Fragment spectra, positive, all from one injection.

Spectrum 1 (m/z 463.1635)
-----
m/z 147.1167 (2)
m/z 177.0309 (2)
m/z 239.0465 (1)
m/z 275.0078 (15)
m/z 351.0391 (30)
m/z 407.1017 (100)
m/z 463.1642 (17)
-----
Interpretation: Neutral losses: C4H8 to 407.1017. Tentative formulas, best first: C20H33O8P2+, score 0.41. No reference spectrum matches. tR 4.4 min.

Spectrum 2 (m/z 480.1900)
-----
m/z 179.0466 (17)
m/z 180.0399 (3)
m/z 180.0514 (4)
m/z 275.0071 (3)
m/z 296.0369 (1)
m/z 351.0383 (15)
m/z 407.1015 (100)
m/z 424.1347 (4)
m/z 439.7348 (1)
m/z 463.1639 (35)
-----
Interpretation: Neutral losses: NH3 to 463.1639. No confident formula. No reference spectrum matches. tR 4.4 min.

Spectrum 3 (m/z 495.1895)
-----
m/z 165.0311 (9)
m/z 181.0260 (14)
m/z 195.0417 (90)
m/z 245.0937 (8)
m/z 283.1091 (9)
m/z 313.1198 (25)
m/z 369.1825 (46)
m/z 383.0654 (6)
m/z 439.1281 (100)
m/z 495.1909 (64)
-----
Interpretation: Neutral losses: C4H8 to 439.1281. Tentative formulas, best first: C21H37O9P2+, score 0.84. The first would be C21H36O9P2 as [M+H]+. Under C21H37O9P2+: peaks explained: 439.1281 C17H29O9P2+, 369.1825 C19H30O5P+, 313.1198 C15H22O5P+, 195.0417 C6H12O5P+. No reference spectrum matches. tR 4.4 min.

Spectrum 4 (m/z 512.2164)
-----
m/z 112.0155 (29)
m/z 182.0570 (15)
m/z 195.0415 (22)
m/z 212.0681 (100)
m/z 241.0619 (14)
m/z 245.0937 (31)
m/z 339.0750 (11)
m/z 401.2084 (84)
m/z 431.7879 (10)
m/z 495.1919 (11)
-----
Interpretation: Neutral losses: NH3 to 495.1919. No confident formula. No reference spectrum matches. tR 4.1 min.

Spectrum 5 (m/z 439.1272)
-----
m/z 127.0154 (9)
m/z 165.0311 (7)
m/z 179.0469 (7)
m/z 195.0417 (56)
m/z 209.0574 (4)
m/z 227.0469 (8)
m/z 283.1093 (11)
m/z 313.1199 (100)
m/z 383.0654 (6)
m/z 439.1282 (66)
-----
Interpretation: Tentative formulas, best first: C17H29O9P2+, score 0.55; C22H25NaO6P+, score 0.30. The first would be C17H28O9P2 as [M+H]+. Under C17H29O9P2+: assigned ions: 313.1199 C15H22O5P+, 283.1093 C14H20O4P+, 227.0469 C10H12O4P+, 195.0417 C6H12O5P+, 179.0469 C6H12O4P+, 127.0154 C2H8O4P+. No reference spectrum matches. tR 4.2 min.

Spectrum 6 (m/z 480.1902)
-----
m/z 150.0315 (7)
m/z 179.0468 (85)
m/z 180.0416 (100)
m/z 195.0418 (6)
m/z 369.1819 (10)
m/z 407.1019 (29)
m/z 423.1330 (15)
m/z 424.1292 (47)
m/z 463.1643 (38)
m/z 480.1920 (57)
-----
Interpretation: Neutral losses: NH3 to 463.1643, C4H8 to 424.1292. Tentative formulas, best first: C20H36NO8P2+, score 0.38; C24H31N3NaO4S+, score 0.11. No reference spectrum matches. tR 4.2 min.

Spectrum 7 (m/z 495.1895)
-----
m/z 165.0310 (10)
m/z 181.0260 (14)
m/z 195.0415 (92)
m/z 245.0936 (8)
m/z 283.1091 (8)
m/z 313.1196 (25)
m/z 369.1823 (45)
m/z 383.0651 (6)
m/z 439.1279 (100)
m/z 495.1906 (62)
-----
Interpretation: Neutral losses: C4H8 to 439.1279. Tentative formulas, best first: C21H37O9P2+, score 0.84. The first would be C21H36O9P2 as [M+H]+. Under C21H37O9P2+: main product ions: 439.1279 C17H29O9P2+, 369.1823 C19H30O5P+, 313.1196 C15H22O5P+, 195.0415 C6H12O5P+. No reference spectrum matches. tR 4.3 min.

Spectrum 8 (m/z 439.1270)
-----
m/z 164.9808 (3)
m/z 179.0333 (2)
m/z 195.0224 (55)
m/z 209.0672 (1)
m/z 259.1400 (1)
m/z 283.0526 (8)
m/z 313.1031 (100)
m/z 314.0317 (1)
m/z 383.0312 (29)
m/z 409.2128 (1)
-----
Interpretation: Tentative formulas, best first: C18H23N4O7S+, score 0.40. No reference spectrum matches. tR 4.3 min.

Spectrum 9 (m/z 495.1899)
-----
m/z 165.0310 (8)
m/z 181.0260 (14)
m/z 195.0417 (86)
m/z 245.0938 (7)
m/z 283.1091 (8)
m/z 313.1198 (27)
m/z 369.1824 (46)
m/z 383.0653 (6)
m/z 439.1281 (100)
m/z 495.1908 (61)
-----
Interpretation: Neutral losses: C4H8 to 439.1281. Tentative formulas, best first: C21H37O9P2+, score 0.81. The first would be C21H36O9P2 as [M+H]+. Under C21H37O9P2+: fragment formulas: 439.1281 C17H29O9P2+, 369.1824 C19H30O5P+, 313.1198 C15H22O5P+, 195.0417 C6H12O5P+, 181.0260 C5H10O5P+, 165.0310 C5H10O4P+. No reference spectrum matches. tR 4.1 min.

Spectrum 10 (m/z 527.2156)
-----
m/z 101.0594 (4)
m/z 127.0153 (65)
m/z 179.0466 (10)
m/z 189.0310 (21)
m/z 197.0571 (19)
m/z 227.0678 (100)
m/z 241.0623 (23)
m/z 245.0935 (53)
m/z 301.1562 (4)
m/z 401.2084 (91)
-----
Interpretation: Main product ions: 401.2084 C20H34O6P+, 245.0935 C11H18O4P+, 227.0678 C7H16O6P+, 127.0153 C2H8O4P+. C22H41O10P2+; most likely C22H40O10P2 as [M+H]+. No structure assigned. Estimated probability 0.81. tR 4.3 min.
Possible structures for C22H40O10P2 [M+H]+ (probability): COP(=O)(OC)OCC(CO)(CO)COP(=O)(OC)Oc1ccc(C(C)(C)C)cc1C(C)(C)C (in silico) 0.14; something else 0.86

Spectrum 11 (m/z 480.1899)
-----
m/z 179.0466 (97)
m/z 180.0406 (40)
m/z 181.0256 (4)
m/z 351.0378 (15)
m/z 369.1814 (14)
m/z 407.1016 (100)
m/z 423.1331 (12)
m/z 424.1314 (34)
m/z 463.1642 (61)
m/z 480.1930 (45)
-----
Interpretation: Neutral losses: NH3 to 463.1642. No confident formula. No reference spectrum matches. tR 4.3 min.

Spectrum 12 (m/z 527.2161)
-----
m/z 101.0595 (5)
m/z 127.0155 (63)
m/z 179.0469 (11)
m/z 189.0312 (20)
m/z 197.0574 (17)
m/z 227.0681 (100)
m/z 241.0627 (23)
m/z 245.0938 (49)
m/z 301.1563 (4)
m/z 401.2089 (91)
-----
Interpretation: Assigned ions: 401.2089 C20H34O6P+, 227.0681 C7H16O6P+. C22H41O10P2+; most likely C22H40O10P2 as [M+H]+. No structure assigned. Estimated probability 0.81. tR 4.1 min.
Possible structures for C22H40O10P2 [M+H]+ (probability): COP(=O)(OC)OCC(CO)(CO)COP(=O)(OC)Oc1ccc(C(C)(C)C)cc1C(C)(C)C (in silico) 0.14; something else 0.86

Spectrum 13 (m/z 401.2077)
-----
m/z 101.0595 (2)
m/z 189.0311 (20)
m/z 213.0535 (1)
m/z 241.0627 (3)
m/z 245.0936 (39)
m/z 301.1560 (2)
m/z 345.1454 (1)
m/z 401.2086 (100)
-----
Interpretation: Tentative formulas, best first: C20H34O6P+, score 0.61; C25H30NaO3+, score 0.09. Under C20H34O6P+: fragment formulas: 245.0936 C11H18O4P+, 241.0627 C11H14O4P+, 189.0311 C7H10O4P+, 101.0595 C5H9O2+. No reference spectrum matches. tR 4.5 min.

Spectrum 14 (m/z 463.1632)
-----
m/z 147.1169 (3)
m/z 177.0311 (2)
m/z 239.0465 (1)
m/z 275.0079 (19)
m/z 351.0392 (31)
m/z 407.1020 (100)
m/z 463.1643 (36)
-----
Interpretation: Neutral losses: C4H8 to 407.1020. Tentative formulas, best first: C20H33O8P2+, score 0.46; C25H29NaO5P+, score 0.09. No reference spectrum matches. tR 4.5 min.

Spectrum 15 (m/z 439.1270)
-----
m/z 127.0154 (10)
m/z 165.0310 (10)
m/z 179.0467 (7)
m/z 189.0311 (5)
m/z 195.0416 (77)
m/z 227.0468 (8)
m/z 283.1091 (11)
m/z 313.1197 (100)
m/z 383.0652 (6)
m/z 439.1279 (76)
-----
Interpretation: Tentative formulas, best first: C17H29O9P2+, score 0.54; C22H25NaO6P+, score 0.31. The first would be C17H28O9P2 as [M+H]+. Under C17H29O9P2+: fragment formulas: 313.1197 C15H22O5P+, 195.0416 C6H12O5P+. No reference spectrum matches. tR 4.3 min.

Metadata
MS platform: LTQ Velos ETD
Run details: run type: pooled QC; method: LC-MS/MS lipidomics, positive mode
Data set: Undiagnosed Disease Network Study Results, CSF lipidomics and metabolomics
